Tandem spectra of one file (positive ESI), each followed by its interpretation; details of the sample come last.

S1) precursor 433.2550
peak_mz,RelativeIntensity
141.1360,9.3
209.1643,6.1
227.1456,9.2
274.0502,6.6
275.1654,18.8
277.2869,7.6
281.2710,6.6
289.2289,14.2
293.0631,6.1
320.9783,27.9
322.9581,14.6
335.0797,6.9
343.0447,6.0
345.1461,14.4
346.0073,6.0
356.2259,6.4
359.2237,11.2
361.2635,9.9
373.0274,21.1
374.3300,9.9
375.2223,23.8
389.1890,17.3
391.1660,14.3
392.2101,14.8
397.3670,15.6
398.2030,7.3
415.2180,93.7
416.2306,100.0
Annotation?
Mass differences fit NH3 to 416.2306. Formula candidates: C20H37N2O8+ 0.53. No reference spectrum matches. RT = 4.6 min

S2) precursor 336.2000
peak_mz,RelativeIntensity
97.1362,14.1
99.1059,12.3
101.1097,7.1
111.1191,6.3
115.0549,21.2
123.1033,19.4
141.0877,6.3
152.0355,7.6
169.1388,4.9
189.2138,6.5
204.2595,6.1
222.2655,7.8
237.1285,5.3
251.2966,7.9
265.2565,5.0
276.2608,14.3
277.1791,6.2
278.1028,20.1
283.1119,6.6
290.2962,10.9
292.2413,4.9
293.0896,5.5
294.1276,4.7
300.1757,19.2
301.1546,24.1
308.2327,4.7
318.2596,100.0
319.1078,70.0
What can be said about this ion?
Ion formula probably C15H30NO7+. Another ion of the same compound would help confirm this. Much of the strong signal is not assigned to this ion. RT = 4.8 min

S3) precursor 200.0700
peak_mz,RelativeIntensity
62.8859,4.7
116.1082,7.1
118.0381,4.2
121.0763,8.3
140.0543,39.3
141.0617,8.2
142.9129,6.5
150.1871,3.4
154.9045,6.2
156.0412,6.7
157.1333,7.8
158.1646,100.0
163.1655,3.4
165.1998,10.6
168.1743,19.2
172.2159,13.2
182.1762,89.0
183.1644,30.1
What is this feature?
Small ions: 116.1082 C6H14NO+. Formula: undetermined. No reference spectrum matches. RT = 2.7 min

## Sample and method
Acquired on: LTQ Velos ETD
Run type: blank
Method: lipidomics LC-MS/MS positive mode
Data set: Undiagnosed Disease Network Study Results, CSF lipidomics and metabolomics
